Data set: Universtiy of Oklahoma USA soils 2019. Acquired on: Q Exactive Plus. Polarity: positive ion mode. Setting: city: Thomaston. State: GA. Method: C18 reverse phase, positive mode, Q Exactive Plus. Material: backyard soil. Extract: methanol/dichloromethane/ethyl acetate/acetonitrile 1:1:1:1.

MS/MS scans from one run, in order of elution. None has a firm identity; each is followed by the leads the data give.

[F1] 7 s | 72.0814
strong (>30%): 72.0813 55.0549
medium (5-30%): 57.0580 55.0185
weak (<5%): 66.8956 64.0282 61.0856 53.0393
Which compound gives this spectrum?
Tentative composition C4H10N+. (p = 0.87).
Peak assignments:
- 55.0549 C4H7+ (loss of NH3)
- 72.0813 C4H10N+ precursor

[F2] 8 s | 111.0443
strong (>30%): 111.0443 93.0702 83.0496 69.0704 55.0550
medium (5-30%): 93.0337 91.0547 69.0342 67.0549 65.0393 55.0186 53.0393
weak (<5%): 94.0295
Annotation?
Likely formula C6H6O2 ([M+H]+, ion C6H7O2+). (p = 0.73).
Peak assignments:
- 53.0393 C4H5+ (loss of C2H2O2)
- 55.0186 C3H3O+ (loss of C3H4O)
- 55.0550 C4H7+ (loss of C2O2)
- 65.0393 C5H5+ (loss of CH2O2)
- 67.0549 C5H7+ (loss of CO2)
- 69.0342 C4H5O+ (loss of C2H2O)
- 83.0496 C5H7O+ (loss of CO)
- 93.0337 C6H5O+ (loss of H2O)
- 111.0443 C6H7O2+ precursor

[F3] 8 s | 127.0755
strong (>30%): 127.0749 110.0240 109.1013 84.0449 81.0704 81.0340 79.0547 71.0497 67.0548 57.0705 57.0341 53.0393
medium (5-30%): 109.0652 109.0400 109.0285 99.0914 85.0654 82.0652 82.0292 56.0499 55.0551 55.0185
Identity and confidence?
Likely formula C7H10O2 ([M+H]+, ion C7H11O2+). (p = 0.81).
Peak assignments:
- 53.0393 C4H5+ (loss of C3H6O2)
- 55.0185 C3H3O+ (loss of C4H8O)
- 55.0551 C4H7+ (loss of C3H4O2)
- 57.0341 C3H5O+ (loss of C4H6O)
- 57.0705 C4H9+ (loss of C3H2O2)
- 67.0548 C5H7+ (loss of C2H4O2)
- 71.0497 C4H7O+ (loss of C3H4O)
- 79.0547 C6H7+ (loss of CH4O2)
- 81.0340 C5H5O+ (loss of C2H6O)
- 81.0704 C6H9+ (loss of CH2O2)
- 85.0654 C5H9O+ (loss of C2H2O)
- 109.0652 C7H9O+ (loss of H2O)
- 127.0749 C7H11O2+ precursor

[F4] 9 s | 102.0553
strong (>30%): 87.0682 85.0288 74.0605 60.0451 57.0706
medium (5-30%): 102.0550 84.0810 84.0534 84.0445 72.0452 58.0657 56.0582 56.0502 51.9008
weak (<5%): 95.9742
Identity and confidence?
Composition C4H8NO2+; not identified further.

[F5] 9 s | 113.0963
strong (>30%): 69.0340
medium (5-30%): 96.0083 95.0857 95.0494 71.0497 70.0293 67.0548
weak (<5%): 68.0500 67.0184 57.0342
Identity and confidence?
Likely formula C7H12O ([M+H]+, ion C7H13O+). (p = 0.84).
Structure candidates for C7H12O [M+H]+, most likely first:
- 4-Heptenal, CCC=CCCC=O: 0.26
- 2-methylcyclohexanone, CC1CCCCC1=O: 0.07
- 1-Hepten-3-one, C=CC(=O)CCCC: 0.05
- 1,6-Heptadien-4-ol, C=CCC(O)CC=C: 0.03
- not listed: 0.59
Peak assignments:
- 67.0548 C5H7+ (loss of C2H6O)
- 69.0340 C4H5O+ (loss of C3H8)
- 71.0497 C4H7O+ (loss of C3H6)
- 95.0857 C7H11+ (loss of H2O)

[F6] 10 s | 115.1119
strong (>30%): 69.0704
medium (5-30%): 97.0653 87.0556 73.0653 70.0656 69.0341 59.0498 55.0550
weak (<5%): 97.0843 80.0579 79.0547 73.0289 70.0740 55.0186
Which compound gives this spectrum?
Precursor loses C3H6 to 73.0653, C2H6O to 69.0704. Fragments with one fitting formula: 73.0653 C4H9O+, 70.0656 C4H8N+, 69.0704 C5H9+, 59.0498 C3H7O+, 55.0550 C4H7+. Commonly read as 70.0656 (proline immonium), though other structures fit.

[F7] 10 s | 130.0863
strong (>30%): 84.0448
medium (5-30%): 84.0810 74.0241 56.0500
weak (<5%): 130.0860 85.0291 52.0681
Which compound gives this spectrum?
[M+H]+ of C6H11NO2; best candidate, uncertain: Pipecolic acid, O=C(O)C1CCCCN1. (p = 0.67).
Structure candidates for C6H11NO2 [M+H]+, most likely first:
- Pipecolic acid, O=C(O)C1CCCCN1: 0.67
- not listed: 0.33
Peak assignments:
- 56.0500 C3H6N+ (loss of C3H6O2)
- 74.0241 C2H4NO2+ (loss of C4H8)
- 84.0448 C4H6NO+ (loss of C2H6O)
- 84.0810 C5H10N+ (loss of CH2O2)
- 130.0860 C6H12NO2+ precursor

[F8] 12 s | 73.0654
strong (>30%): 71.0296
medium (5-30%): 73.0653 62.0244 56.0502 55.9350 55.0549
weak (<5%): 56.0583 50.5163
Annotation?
Composition C4H9O+; not identified further. This scan alone may not settle the call.
